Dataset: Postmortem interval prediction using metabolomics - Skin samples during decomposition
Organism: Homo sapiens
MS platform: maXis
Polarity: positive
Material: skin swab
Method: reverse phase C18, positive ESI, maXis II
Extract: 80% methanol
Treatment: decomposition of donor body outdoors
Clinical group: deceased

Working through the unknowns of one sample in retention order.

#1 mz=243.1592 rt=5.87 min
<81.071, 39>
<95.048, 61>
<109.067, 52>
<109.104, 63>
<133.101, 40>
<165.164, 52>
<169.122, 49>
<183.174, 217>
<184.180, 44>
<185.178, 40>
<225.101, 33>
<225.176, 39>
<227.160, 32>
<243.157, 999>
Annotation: By mass alone: 81.071 C6H9+. Candidate ion formulas, none certain: C13H23O4+ (49% of fragment height). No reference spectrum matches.

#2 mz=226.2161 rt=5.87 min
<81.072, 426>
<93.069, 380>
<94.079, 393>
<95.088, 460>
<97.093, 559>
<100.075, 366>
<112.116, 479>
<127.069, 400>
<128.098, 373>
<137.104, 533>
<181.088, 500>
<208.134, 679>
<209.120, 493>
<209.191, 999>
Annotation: Neutral losses: NH3 to 209.191. Formula: undetermined. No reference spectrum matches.

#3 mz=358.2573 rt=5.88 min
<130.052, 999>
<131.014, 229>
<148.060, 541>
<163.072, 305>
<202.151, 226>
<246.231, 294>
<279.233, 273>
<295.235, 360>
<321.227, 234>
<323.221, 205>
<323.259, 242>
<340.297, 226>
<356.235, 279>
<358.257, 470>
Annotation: The ion is C19H36NO5+. This scan alone may not settle the call. Much of the strong signal is not assigned to this ion.

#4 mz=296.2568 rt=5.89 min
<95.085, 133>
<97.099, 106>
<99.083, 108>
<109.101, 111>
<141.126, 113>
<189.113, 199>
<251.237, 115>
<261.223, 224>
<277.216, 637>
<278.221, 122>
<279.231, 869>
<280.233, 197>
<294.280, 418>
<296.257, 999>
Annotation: The ion is C18H34NO2+.

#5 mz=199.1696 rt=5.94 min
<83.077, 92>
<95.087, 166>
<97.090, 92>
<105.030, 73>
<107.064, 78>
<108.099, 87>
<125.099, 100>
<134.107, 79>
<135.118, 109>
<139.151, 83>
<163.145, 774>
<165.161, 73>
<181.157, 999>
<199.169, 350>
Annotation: Tentatively gamma-Dodecalactone, CCCCCCCCC1CCC(=O)O1 or a related isomer (C12H22O2, [M+H]+). Estimated probability 0.52.
Ranked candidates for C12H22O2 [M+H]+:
5-Dodecanolide, CCCCCCCC1CCCC(=O)O1: 0.15
9-butyloxonan-2-one, CCCCC1CCCCCCC(=O)O1: 0.05
7-hexan-2-yloxepan-2-one, CCCCC(C)C1CCCCC(=O)O1: 0.04
gamma-Dodecalactone, CCCCCCCCC1CCC(=O)O1: 0.04
6-hexyl-4-methyloxan-2-one, CCCCCCC1CC(C)CC(=O)O1: 0.03
not listed: 0.69
Fragment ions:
95.087 = C7H11+ (C5H12O2 lost)
135.118 = C10H15+ (C2H8O2 lost)
181.157 = C12H21O+ (H2O lost)
199.169 = precursor

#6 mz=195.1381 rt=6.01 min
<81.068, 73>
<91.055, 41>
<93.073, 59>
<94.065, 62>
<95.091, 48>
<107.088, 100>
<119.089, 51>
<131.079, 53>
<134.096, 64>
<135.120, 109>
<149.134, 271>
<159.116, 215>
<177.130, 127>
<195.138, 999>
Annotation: The ion is C12H19O2+.

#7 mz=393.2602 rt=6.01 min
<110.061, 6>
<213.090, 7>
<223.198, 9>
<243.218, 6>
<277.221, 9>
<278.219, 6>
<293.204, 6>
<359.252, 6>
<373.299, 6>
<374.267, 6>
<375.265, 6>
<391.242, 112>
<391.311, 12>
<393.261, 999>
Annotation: Tentative composition C21H38NaO5+. Another ion of the same compound would help confirm this.

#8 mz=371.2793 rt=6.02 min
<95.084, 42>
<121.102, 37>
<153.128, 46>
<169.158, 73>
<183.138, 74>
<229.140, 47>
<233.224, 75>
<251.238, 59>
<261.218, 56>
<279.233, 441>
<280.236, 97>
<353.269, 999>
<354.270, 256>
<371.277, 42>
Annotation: A weak lead: MG 18:2;O, C21H38O5, [M+H]+. Estimated probability 0.58.
Fragment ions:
95.084 = C7H11+
153.128 = C10H17O+
169.158 = C11H21O+
183.138 = C11H19O2+ (C10H20O3 lost)
251.238 = C17H31O+ (C4H8O4 lost)
279.233 = C18H31O2+ (C3H8O3 lost)
353.269 = C21H37O4+ (H2O lost)
371.277 = precursor

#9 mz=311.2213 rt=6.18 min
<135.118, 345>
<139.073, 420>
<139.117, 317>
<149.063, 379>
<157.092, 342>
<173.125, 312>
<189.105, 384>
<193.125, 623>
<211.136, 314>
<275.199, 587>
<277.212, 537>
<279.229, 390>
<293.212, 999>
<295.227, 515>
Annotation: Tentative composition C18H31O4+. Much of the strong signal is not assigned to this ion.

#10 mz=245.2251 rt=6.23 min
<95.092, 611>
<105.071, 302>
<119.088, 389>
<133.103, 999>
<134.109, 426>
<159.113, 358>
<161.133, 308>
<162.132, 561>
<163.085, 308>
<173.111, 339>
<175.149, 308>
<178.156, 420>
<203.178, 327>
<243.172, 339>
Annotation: Neutral losses: C3H6 to 203.178. Formula: undetermined. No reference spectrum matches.

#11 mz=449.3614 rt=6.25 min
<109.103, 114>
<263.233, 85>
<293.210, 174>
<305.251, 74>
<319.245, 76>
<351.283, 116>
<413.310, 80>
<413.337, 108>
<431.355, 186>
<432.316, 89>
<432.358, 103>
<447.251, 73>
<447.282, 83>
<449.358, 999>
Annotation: Tentative composition C28H49O4+.

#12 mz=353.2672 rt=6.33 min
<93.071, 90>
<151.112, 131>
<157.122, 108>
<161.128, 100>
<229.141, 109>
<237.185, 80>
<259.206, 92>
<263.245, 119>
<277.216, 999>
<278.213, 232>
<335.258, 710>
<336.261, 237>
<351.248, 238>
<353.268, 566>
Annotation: Tentative composition C21H37O4+. Estimated probability 0.81.
Fragment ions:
93.071 = C7H9+
151.112 = C10H15O+
157.122 = C9H17O2+ (C12H20O2 lost)
229.141 = C12H21O4+ (C9H16 lost)
237.185 = C15H25O2+ (C6H12O2 lost)
259.206 = C18H27O+ (C3H10O3 lost)
277.216 = C18H29O2+ (C3H8O2 lost)
335.258 = C21H35O3+ (H2O lost)
353.268 = precursor

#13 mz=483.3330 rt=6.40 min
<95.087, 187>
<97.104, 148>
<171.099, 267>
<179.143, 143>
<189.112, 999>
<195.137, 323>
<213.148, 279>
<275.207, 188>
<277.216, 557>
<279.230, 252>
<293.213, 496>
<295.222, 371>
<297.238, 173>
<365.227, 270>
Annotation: Tentative composition C27H47O7+. The call may need more than this one scan. Estimated probability 0.63.
Fragment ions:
95.087 = C7H11+
179.143 = C12H19O+
189.112 = C9H17O4+
195.137 = C12H19O2+
213.148 = C12H21O3+
277.216 = C18H29O2+
279.230 = C18H31O2+
293.213 = C18H29O3+ (C9H18O4 lost)

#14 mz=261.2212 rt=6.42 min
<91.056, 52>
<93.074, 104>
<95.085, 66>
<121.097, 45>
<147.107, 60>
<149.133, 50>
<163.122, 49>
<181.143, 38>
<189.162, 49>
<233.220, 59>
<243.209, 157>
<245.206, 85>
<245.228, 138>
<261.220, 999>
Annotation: Tentative composition C18H29O+.

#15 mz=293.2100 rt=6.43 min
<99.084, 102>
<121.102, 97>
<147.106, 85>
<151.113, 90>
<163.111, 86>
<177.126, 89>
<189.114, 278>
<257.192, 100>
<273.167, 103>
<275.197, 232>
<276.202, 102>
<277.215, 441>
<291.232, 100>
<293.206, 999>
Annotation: Neutral losses: 2 H2O to 257.192. By mass alone: 121.102 C9H13+. Formula: undetermined. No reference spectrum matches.
